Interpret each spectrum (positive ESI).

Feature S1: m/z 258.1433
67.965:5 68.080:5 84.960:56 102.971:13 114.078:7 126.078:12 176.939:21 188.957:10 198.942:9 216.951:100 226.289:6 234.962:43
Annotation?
Likely inorganic or metal-containing ion. RT = 3.9 min

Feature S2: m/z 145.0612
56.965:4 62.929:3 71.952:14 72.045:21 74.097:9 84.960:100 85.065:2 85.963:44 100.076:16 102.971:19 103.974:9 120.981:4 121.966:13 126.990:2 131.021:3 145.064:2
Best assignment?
Small ions: 72.045 C3H6NO+. RT = 3.9 min

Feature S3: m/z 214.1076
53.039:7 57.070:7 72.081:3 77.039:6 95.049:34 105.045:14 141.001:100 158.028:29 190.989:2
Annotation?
Small ions: 105.045 C6H5N2+, 95.049 C6H7O+, 77.039 C6H5+, 57.070 C4H9+, 53.039 C4H5+. RT = 3.9 min

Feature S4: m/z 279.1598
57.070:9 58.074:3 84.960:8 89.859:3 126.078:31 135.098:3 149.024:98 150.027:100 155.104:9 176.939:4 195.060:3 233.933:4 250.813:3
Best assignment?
The ion is C16H23O4+. Some main peaks are unassigned, so the spectrum may be mixed. RT = 3.9 min

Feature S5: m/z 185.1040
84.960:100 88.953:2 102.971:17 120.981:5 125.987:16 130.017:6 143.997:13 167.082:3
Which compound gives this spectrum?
Ion formula probably C7H13N4O2+. A better scan would help confirm this. Some main peaks are unassigned, so the spectrum may be mixed. RT = 3.9 min

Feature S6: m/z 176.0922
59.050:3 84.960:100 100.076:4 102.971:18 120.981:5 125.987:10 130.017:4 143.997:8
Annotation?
Ion formula probably C7H14NO4+. Some main peaks are unassigned, so the spectrum may be mixed. RT = 3.9 min

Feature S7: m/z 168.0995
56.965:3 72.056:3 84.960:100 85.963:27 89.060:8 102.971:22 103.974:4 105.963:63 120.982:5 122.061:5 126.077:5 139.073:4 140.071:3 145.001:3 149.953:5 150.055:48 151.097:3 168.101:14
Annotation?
The ion is C5H10N7+. A better scan would help confirm this. Some main peaks are unassigned, so the spectrum may be mixed. RT = 3.9 min

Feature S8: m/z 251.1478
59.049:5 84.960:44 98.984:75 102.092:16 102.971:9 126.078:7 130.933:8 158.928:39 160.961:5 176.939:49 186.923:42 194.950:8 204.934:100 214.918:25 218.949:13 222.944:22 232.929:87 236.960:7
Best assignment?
Likely inorganic or metal-containing ion. RT = 3.9 min

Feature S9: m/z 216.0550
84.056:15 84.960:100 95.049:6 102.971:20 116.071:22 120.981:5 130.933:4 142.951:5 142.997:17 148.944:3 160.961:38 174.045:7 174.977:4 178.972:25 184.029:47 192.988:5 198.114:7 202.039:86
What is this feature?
Reads as calcium adduct ion (CaC7H14NO4+). RT = 3.9 min

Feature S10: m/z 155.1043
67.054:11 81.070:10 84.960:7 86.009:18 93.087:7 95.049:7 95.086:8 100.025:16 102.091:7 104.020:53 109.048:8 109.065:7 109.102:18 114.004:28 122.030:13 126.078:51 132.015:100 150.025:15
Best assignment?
Small ions: 109.065 C7H9O+, 102.091 C5H12NO+, 95.049 C6H7O+, 81.070 C6H9+. RT = 3.9 min

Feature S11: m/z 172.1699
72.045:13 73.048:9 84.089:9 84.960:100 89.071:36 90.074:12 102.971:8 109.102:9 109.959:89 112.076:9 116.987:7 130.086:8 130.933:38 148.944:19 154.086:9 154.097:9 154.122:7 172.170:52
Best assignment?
Ion formula probably C10H22NO+. A better scan would help confirm this. Some main peaks are unassigned, so the spectrum may be mixed. RT = 3.9 min

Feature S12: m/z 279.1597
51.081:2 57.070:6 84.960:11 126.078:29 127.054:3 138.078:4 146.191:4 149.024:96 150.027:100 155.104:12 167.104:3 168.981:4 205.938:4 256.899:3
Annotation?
The ion is C16H23O4+. Some main peaks are unassigned, so the spectrum may be mixed. RT = 3.9 min

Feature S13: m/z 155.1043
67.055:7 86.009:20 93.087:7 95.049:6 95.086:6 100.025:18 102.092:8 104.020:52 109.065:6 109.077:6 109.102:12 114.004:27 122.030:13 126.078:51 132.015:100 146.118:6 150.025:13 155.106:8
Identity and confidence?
Ion formula probably C5H11N6+. This ion alone may not settle the call. Some main peaks are unassigned, so the spectrum may be mixed. RT = 3.9 min

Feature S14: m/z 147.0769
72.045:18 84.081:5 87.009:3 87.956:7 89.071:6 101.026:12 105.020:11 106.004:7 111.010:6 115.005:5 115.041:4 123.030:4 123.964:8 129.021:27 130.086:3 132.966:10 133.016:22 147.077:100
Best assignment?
The ion is C5H11N2O3+. A better scan would help confirm this. RT = 3.9 min

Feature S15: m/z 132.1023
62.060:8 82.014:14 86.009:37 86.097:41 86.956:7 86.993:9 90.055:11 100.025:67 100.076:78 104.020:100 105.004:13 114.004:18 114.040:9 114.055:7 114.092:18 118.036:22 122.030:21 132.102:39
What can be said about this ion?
Likely formula C6H13NO2 ([M+H]+, ion C6H14NO2+). Some main peaks are unassigned, so the spectrum may be mixed. RT = 3.9 min

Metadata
MS platform: Q Exactive
Preparation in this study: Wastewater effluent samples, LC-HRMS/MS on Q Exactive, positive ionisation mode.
Method: positive mode LC-MS/MS Q Exactive
Material: wastewater effluent
Data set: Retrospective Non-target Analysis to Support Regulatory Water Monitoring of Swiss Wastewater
Tags: wastewater, wastewater effluent
Accession: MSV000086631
